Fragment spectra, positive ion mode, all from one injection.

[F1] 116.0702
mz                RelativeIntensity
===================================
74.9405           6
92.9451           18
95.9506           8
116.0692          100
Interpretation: Best ion formula, uncertain: C5H10NO2+. A better scan would help confirm this. Observed at 866 s.

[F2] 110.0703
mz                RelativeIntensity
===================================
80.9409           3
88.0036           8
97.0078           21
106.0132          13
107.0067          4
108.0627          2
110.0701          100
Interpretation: Ion C5H8N3+, likely [M+H]+ of C5H7N3; structure open. Observed at 868 s.

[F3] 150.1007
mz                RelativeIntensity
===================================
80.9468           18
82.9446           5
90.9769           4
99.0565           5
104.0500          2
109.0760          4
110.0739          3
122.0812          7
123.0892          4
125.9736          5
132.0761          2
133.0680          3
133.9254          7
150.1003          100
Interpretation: Precursor loses HCN to 123.0892. By mass alone: 122.0812 C4H12NO3+, 109.0760 C6H9N2+. Observed at 869 s.

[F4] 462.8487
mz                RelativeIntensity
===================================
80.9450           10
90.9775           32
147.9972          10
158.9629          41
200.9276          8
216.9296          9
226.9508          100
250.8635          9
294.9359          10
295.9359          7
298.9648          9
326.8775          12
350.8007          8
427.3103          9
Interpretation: Reads as inorganic or metal-containing ion. A better scan would help confirm this. Confidence 0.54. Observed at 869 s.

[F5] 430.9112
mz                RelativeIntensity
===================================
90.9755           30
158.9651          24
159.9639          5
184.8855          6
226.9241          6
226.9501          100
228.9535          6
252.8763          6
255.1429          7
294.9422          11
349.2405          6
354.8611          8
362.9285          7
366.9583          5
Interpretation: Reads as inorganic or metal-containing ion. Confidence 0.80. Observed at 871 s.

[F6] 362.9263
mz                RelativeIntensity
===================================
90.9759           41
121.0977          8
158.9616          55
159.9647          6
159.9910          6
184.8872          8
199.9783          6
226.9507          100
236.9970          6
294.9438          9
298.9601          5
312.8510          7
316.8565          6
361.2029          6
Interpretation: Reads as inorganic or metal-containing ion. Confidence 0.80. Observed at 872 s.

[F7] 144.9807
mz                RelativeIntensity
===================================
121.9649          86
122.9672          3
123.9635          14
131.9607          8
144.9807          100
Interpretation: Reads as inorganic or metal-containing ion. Confidence 0.80. Observed at 872 s.

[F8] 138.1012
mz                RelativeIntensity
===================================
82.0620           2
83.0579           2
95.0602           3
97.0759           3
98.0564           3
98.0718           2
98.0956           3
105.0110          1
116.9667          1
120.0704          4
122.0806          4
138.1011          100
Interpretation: Best ion formula, uncertain: C7H12N3+. A better scan would help confirm this. Observed at 876 s.

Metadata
Sample origin: Citrus sinensis
Mass spectrometer: maXis 4G
Preparation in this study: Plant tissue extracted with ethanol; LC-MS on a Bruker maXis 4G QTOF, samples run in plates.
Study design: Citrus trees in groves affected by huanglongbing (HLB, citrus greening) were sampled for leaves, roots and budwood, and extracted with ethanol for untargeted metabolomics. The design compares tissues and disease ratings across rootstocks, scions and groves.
Genotype: rootstock: Cleopatra Mandarin
Strain: Temple
Material: Budwood
Hlb disease rating: 3
Study: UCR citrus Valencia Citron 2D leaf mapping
Keywords: citrus, HLB, greening, leaf, orange, citron
Repository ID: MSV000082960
